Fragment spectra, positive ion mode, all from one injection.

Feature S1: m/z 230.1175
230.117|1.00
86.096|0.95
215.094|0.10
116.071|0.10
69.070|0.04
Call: Likely formula C14H15NO2 ([M+H]+, ion C14H16NO2+). tR 42 s.

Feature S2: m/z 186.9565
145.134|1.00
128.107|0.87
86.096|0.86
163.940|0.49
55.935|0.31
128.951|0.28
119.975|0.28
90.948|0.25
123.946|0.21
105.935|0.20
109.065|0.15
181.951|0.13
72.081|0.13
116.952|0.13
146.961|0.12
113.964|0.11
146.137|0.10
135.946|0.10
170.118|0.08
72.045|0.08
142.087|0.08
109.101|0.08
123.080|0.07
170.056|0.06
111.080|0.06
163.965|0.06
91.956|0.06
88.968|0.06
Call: Reads as inorganic or metal-containing ion. This scan alone may not settle the call. tR 42 s.

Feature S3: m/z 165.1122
59.050|1.00 (C3H7O+)
103.075|0.42 (C5H11O2+ (*CCOCCOC))
84.960|0.41
89.060|0.19 (C4H9O2+ loss of C3H8O2)
102.970|0.05
120.081|0.05
60.053|0.03
Call: [M+H]+ of C7H16O4, probably Triethylene glycol monomethyl ether, COCCOCCOCCO. Class: Organooxygen compounds. tR 43 s.
Possible structures for C7H16O4 [M+H]+ (probability): Triethylene glycol monomethyl ether, COCCOCCOCCO, p=0.70; something else, p=0.30

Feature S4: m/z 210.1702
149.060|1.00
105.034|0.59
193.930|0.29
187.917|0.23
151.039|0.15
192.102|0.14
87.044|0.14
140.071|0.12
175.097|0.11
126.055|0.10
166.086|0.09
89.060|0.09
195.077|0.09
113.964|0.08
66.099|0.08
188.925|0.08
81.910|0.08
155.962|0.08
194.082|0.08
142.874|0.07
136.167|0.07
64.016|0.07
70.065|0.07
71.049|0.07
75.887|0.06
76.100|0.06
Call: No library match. Formula: undetermined. tR 43 s.

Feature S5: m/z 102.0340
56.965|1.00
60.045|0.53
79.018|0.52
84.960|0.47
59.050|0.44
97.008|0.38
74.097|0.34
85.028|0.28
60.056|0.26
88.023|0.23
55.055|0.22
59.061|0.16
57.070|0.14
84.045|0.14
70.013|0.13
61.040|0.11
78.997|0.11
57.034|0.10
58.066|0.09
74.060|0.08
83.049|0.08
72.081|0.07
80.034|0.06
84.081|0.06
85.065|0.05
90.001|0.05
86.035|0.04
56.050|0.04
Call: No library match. Formula: undetermined. tR 44 s.

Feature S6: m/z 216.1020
121.065|1.00 (C8H9O+ loss of C5H5NO)
96.044|0.31 (C5H6NO+)
216.102|0.25 (C13H14NO2+ (precursor))
125.023|0.16
122.068|0.12
80.948|0.06
181.086|0.05
97.028|0.05 (C5H5O2+)
99.044|0.05 (C5H7O2+)
176.972|0.05
148.061|0.04
139.076|0.04 (C8H11O2+ loss of C5H3N)
95.049|0.04 (C6H7O+)
194.944|0.04
85.028|0.04 (C4H5O2+)
130.050|0.04
198.077|0.04
199.096|0.04
109.029|0.03
153.906|0.03
93.070|0.03
70.076|0.03
Call: Best ion formula, uncertain: C13H14NO2+. tR 45 s.

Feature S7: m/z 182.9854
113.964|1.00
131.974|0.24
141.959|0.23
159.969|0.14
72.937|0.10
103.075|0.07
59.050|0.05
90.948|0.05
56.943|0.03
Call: Reads as inorganic or metal-containing ion. tR 45 s.

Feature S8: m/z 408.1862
167.070|1.00 (C9H11O3+)
211.097|0.16 (C11H15O4+)
229.107|0.12 (C11H17O5+)
193.087|0.05 (C11H13O3+)
168.074|0.05
Call: [M+NH4]+ of C17H26O10; a weak lead is COc1cc(CC(O)CO)cc(OC)c1OC1OC(CO)C(O)C(O)C1O or something close to it. tR 46 s.
Possible structures for C17H26O10 [M+NH4]+ (probability): COc1cc(CC(O)CO)cc(OC)c1OC1OC(CO)C(O)C(O)C1O, p=0.53; Todatriol glucoside, COc1cc(CC(O)COC2OC(CO)C(O)C(O)C2O)cc(O)c1OC, p=0.10; COc1cc(CC(O)COC2OC(CO)C(O)C(O)C2O)cc(OC)c1O, p=0.06; something else, p=0.31

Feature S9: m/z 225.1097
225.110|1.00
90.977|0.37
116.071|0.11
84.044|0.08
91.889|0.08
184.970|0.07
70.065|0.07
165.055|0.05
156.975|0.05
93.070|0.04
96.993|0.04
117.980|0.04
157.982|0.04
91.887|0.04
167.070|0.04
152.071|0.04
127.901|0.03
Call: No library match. Formula: undetermined. Fragments with one fitting formula: 152.071 C8H10NO2+, 116.071 C5H10NO2+, 70.065 C4H8N+. Often a marker: 70.065 (proline immonium); isomers are possible. tR 46 s.

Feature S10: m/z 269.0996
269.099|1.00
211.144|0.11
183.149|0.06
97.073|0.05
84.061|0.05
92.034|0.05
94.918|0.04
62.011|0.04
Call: Best ion formula, uncertain: C11H18NaO6+. This ion alone may not settle the call. tR 49 s.

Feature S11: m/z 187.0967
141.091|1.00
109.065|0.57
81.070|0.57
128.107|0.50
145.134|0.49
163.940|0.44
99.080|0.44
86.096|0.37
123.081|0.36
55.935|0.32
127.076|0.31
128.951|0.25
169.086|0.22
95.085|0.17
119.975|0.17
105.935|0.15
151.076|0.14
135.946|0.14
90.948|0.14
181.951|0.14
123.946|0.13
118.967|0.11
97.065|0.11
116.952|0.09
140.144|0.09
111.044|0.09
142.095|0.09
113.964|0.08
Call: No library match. Formula: undetermined. Precursor loses H2O to 169.086, CH2O2 to 141.091, C2H4O2 to 127.076, CH2O2 + H2O to 123.081. Fragments with one fitting formula: 141.091 C8H13O2+, 127.076 C7H11O2+, 123.081 C8H11O+, 111.044 C6H7O2+, 109.065 C7H9O+, 99.080 C6H11O+, 97.065 C6H9O+, 95.085 C7H11+, 81.070 C6H9+. tR 49 s.

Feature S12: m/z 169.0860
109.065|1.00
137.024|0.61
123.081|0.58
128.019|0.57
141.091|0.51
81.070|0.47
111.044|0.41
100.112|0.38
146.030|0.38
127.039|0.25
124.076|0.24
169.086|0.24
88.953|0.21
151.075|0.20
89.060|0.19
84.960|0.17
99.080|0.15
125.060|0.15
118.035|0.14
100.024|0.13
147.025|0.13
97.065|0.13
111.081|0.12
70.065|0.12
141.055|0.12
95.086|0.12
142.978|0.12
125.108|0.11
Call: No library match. Formula: undetermined. Precursor loses CO to 141.091, C3H6 to 127.039, CH2O2 to 123.081, C2H4O2 to 109.065. Fragments with one fitting formula: 141.091 C8H13O2+, 141.055 C7H9O3+, 127.039 C6H7O3+, 125.060 C7H9O2+, 124.076 C7H10NO+, 123.081 C8H11O+, 111.081 C7H11O+, 111.044 C6H7O2+, 109.065 C7H9O+, 99.080 C6H11O+, 97.065 C6H9O+, 95.086 C7H11+, 89.060 C4H9O2+, 81.070 C6H9+. Often a marker: 89.060 (polyethylene glycol unit); isomers are possible. tR 49 s.

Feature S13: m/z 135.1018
73.065|1.00 (C4H9O+ (*CCOCC))
91.054|0.36
89.060|0.25 (C4H9O2+ loss of C2H6O)
59.050|0.22 (C3H7O+ loss of C3H8O2)
55.935|0.10
90.948|0.09
97.008|0.09
127.039|0.07
105.070|0.05
93.965|0.04
89.057|0.04
90.119|0.04
Call: [M+H]+ of C6H14O3, probably 2-(2-Ethoxyethoxy)ethanol, CCOCCOCCO. Class: Organooxygen compounds. tR 49 s.
Possible structures for C6H14O3 [M+H]+ (probability): 2-(2-Ethoxyethoxy)ethanol, CCOCCOCCO, p=0.79; something else, p=0.21

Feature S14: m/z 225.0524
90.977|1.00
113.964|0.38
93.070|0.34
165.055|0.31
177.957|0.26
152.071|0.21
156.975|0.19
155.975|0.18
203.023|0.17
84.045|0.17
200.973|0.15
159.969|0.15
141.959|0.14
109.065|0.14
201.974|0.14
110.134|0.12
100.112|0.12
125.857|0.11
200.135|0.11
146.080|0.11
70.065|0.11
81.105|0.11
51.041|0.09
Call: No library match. Formula: undetermined. Fragments with one fitting formula: 84.045 C4H6NO+, 70.065 C4H8N+. Often a marker: 84.045 (glutamate or glutamine fragment); isomers are possible. tR 50 s.

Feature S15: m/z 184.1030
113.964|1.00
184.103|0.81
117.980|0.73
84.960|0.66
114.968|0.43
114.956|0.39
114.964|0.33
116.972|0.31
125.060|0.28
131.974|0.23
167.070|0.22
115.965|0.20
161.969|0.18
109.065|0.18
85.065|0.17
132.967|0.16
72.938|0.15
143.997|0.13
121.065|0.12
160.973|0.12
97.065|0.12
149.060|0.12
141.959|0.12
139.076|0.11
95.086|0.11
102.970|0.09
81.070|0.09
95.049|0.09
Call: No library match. Formula: undetermined. tR 53 s.

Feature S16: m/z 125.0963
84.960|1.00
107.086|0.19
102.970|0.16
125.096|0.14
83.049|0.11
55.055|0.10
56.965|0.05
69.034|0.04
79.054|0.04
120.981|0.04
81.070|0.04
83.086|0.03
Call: Best ion formula, uncertain: C8H13O+. May be an in-source fragment. Much of the strong signal is not assigned to this ion. tR 53 s.

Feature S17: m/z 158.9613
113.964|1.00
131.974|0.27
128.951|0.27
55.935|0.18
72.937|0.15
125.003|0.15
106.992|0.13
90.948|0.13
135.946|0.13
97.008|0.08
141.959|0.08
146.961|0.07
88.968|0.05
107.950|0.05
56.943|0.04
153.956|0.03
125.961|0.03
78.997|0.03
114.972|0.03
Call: Reads as inorganic or metal-containing ion. tR 53 s.

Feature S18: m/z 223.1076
120.081|1.00 (C8H10N+)
166.086|0.65 (C9H12NO2+ loss of C2H3NO)
155.975|0.28
177.102|0.24 (C10H13N2O+ loss of CH2O2)
200.973|0.22
177.957|0.14
113.964|0.13
183.099|0.12
159.969|0.11
141.959|0.11
156.983|0.11
165.055|0.09 (C9H9O3+ loss of C2H6N2)
121.084|0.09
137.965|0.08
167.090|0.07
174.993|0.07
93.070|0.05 (C7H9+)
58.066|0.04 (C3H8N+)
182.962|0.04
99.044|0.04
159.946|0.04
131.974|0.03
204.138|0.03
178.106|0.03
Call: [M+H]+ of C11H14N2O3; probably Glycyl-phenylalanine, NCC(=O)NC(Cc1ccccc1)C(=O)O or a near isomer. Class: Carboxylic acids and derivatives. tR 54 s.
Possible structures for C11H14N2O3 [M+H]+ (probability): Glycyl-phenylalanine, NCC(=O)NC(Cc1ccccc1)C(=O)O, p=0.86; something else, p=0.14

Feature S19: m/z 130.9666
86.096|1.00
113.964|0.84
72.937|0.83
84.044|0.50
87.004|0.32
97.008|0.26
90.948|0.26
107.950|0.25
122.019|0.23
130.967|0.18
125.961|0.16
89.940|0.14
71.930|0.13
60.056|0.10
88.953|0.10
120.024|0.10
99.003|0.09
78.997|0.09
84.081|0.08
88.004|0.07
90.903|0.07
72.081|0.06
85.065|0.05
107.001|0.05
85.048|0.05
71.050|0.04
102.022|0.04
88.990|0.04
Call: Likely iron adduct ion: FeC2H5NO2+. tR 54 s.

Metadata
Species: Homo sapiens
Mass spectrometer: Q Exactive
Sample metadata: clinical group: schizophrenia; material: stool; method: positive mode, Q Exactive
Study: Schizophrenia and aging study
